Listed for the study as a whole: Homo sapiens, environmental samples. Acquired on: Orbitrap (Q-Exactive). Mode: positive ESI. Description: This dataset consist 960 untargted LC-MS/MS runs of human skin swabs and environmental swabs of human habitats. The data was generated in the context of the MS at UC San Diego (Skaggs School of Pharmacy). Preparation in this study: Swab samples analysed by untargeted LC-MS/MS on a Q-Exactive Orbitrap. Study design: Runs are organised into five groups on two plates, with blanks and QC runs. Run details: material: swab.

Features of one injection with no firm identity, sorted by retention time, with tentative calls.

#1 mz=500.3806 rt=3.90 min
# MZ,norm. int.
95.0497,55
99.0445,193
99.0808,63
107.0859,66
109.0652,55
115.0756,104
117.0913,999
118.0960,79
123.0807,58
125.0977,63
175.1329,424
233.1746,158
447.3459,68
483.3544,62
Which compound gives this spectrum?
Tentatively PPG (8), CC(O)COC(C)COC(C)COC(C)COC(C)COC(C)COC(C)COC(C)CO or a related isomer (C24H50O9, [M+NH4]+). Confidence 0.57.
Structure candidates for C24H50O9 [M+NH4]+, most likely first: PPG (8), CC(O)COC(C)COC(C)COC(C)COC(C)COC(C)COC(C)COC(C)CO (0.22); CC(O)COC(C)COC(C)COC(C)COCC(C)OCC(C)OCC(C)OCC(C)O (0.04); OCCCOCCCOCCCOCCCOCCCOCCCOCCCOCCCO (0.03); not listed (0.71)
Assigned peaks: m/z 95.0497 C6H7O+; m/z 99.0445 C5H7O2+; m/z 99.0808 C6H11O+; m/z 107.0859 C8H11+; m/z 109.0652 C7H9O+; m/z 115.0756 C6H11O2+; m/z 117.0913 C6H13O2+; m/z 175.1329 C9H19O3+; m/z 233.1746 C12H25O4+; m/z 483.3544 C24H51O9+ (NH3 lost)

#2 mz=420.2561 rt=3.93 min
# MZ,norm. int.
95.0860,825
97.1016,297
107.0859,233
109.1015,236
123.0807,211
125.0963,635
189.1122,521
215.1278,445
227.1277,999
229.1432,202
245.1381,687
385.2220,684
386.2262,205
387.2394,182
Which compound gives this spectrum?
By mass alone: 109.1015 C8H13+, 107.0859 C8H11+, 97.1016 C7H13+, 95.0860 C7H11+.

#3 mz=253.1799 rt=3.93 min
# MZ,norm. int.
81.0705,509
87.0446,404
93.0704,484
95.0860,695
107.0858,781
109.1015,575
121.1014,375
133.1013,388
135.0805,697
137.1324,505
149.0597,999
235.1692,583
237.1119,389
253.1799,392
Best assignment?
Likely formula C15H24O3 ([M+H]+, ion C15H25O3+). Confidence 0.94.
Assigned peaks: m/z 81.0705 C6H9+ (C9H16O3 lost); m/z 87.0446 C4H7O2+ (C11H18O lost); m/z 93.0704 C7H9+ (C8H16O3 lost); m/z 95.0860 C7H11+ (C8H14O3 lost); m/z 107.0858 C8H11+ (C7H14O3 lost); m/z 109.1015 C8H13+ (C7H12O3 lost); m/z 121.1014 C9H13+ (C6H12O3 lost); m/z 133.1013 C10H13+ (C5H12O3 lost); m/z 135.0805 C9H11O+ (C6H14O2 lost); m/z 137.1324 C10H17+ (C5H8O3 lost); m/z 235.1692 C15H23O2+ (H2O lost); m/z 253.1799 C15H25O3+ (precursor)

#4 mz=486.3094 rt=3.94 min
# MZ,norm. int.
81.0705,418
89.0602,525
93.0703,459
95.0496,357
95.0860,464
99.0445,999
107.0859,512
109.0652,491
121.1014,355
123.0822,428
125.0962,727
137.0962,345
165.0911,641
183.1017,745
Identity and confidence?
By mass alone: 137.0962 C9H13O+, 121.1014 C9H13+, 109.0652 C7H9O+, 107.0859 C8H11+, 99.0445 C5H7O2+, 95.0860 C7H11+, 95.0496 C6H7O+, 93.0703 C7H9+, 89.0602 C4H9O2+, 81.0705 C6H9+. Often a marker: 89.0602 (polyethylene glycol unit); isomers are possible.

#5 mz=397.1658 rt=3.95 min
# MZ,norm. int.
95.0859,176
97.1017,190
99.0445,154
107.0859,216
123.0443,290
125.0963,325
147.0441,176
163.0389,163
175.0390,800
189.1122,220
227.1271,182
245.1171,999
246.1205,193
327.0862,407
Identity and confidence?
Formula candidates: C23H25O6+ (92% of fragment height). By mass alone: 123.0443 C7H7O2+, 107.0859 C8H11+, 99.0445 C5H7O2+, 97.1017 C7H13+, 95.0859 C7H11+.

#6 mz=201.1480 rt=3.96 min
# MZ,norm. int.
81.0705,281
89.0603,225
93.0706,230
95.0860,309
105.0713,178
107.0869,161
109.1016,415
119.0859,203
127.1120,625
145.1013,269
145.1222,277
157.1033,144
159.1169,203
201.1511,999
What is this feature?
Formula candidates: C11H21O3+ (55% of fragment height). By mass alone: 127.1120 C8H15O+, 109.1016 C8H13+, 95.0860 C7H11+, 89.0603 C4H9O2+, 81.0705 C6H9+. Often a marker: 89.0603 (polyethylene glycol unit); isomers are possible.

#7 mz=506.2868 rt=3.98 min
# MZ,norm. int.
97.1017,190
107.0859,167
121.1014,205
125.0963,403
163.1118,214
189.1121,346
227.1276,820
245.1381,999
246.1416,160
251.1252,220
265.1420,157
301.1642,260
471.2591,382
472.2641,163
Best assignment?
By mass alone: 163.1118 C11H15O+, 121.1014 C9H13+, 107.0859 C8H11+, 97.1017 C7H13+.

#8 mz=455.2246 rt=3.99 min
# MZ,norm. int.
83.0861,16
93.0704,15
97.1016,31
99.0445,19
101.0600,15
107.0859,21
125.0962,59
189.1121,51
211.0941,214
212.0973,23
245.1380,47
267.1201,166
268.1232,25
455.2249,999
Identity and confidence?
Ion formula probably C21H36NaO9+.
Assigned peaks: m/z 83.0861 C6H11+; m/z 93.0704 C7H9+; m/z 97.1016 C7H13+; m/z 99.0445 C5H7O2+; m/z 101.0600 C5H9O2+; m/z 107.0859 C8H11+; m/z 189.1121 C9H17O4+; m/z 211.0941 C9H16NaO4+; m/z 245.1380 C12H21O5+; m/z 267.1201 C12H20NaO5+ (C9H16O4 lost); m/z 455.2249 C21H36NaO9+ (precursor)

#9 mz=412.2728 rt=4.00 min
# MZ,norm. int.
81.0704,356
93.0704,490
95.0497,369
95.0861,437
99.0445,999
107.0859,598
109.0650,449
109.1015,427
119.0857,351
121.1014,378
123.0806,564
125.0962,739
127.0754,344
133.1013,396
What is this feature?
Formula candidates: C19H42NO6S+ (100% of fragment height). By mass alone: 133.1013 C10H13+, 127.0754 C7H11O2+, 121.1014 C9H13+, 119.0857 C9H11+, 109.1015 C8H13+, 109.0650 C7H9O+, 107.0859 C8H11+, 99.0445 C5H7O2+, 95.0861 C7H11+, 95.0497 C6H7O+, 93.0704 C7H9+, 81.0704 C6H9+.

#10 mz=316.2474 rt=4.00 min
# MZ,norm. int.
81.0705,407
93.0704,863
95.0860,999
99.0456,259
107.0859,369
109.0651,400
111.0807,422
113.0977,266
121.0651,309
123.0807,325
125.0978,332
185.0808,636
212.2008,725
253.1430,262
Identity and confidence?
Ion formula probably C17H34NO4+. Confidence 0.79.
Assigned peaks: m/z 81.0705 C6H9+; m/z 93.0704 C7H9+; m/z 95.0860 C7H11+; m/z 107.0859 C8H11+; m/z 109.0651 C7H9O+; m/z 111.0807 C7H11O+; m/z 121.0651 C8H9O+ (C9H25NO3 lost); m/z 212.2008 C13H26NO+ (C4H8O3 lost)

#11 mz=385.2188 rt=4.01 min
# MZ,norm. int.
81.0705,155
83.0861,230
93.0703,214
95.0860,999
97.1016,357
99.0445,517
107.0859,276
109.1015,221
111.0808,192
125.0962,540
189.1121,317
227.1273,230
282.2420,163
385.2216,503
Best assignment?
Ion formula probably C18H34NaO7+. Another ion of the same compound would help confirm this. Confidence 0.58.
Assigned peaks: m/z 81.0705 C6H9+; m/z 83.0861 C6H11+; m/z 93.0703 C7H9+; m/z 95.0860 C7H11+; m/z 97.1016 C7H13+; m/z 99.0445 C5H7O2+; m/z 107.0859 C8H11+; m/z 109.1015 C8H13+; m/z 111.0808 C7H11O+; m/z 189.1121 C9H17O4+ (C9H17NaO3 lost); m/z 227.1273 C12H19O4+ (C6H15NaO3 lost); m/z 385.2216 C18H34NaO7+ (precursor)

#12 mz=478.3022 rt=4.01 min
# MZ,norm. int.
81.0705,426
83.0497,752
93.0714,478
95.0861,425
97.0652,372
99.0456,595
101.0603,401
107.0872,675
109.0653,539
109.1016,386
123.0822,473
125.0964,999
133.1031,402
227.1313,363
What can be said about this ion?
By mass alone: 109.1016 C8H13+, 109.0653 C7H9O+, 101.0603 C5H9O2+, 97.0652 C6H9O+, 95.0861 C7H11+, 83.0497 C5H7O+, 81.0705 C6H9+.

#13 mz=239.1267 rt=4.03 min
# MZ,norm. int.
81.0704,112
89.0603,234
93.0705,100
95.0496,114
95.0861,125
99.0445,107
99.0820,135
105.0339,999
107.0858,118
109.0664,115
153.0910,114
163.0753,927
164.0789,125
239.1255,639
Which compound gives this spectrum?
Formula candidates: C13H19O4+ (72% of fragment height). The first would be C13H18O4 as [M+H]+. Under C13H19O4+: peaks explained: 163.0753 C10H11O2+, 153.0910 C9H13O2+, 107.0858 C8H11+, 105.0339 C7H5O+, 99.0445 C5H7O2+, 95.0861 C7H11+, 95.0496 C6H7O+, 93.0705 C7H9+, 89.0603 C4H9O2+, 81.0704 C6H9+.

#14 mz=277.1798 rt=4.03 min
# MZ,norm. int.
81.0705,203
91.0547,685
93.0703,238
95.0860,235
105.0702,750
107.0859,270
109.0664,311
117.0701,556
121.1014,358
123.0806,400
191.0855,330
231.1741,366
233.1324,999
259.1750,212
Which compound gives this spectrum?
Mass differences fit CH2O2 to 231.1741. By mass alone: 121.1014 C9H13+, 117.0701 C9H9+, 107.0859 C8H11+, 105.0702 C8H9+, 95.0860 C7H11+, 93.0703 C7H9+, 91.0547 C7H7+, 81.0705 C6H9+. Often a marker: 91.0547 (benzyl or tropylium); isomers are possible.

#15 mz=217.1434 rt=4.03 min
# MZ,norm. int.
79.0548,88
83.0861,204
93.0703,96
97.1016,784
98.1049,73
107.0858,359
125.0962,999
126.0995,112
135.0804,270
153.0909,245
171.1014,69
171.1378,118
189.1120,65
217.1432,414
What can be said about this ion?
[M+H]+ of C11H20O4; best candidate, uncertain: azelaic acid monoethyl ester, CCOC(=O)CCCCCCCC(=O)O. Confidence 0.55.
Structure candidates for C11H20O4 [M+H]+, most likely first: azelaic acid monoethyl ester, CCOC(=O)CCCCCCCC(=O)O (0.55); Undecanedioic acid, O=C(O)CCCCCCCCCC(=O)O (0.03); not listed (0.42)
Assigned peaks: m/z 79.0548 C6H7+ (C5H14O4 lost); m/z 83.0861 C6H11+ (C5H10O4 lost); m/z 93.0703 C7H9+ (C4H12O4 lost); m/z 97.1016 C7H13+ (C4H8O4 lost); m/z 107.0858 C8H11+ (C3H10O4 lost); m/z 135.0804 C9H11O+ (C2H10O3 lost); m/z 153.0909 C9H13O2+ (C2H8O2 lost); m/z 171.1014 C9H15O3+ (C2H6O lost); m/z 171.1378 C10H19O2+ (CH2O2 lost); m/z 189.1120 C9H17O4+ (C2H4 lost); m/z 217.1432 C11H21O4+ (precursor)
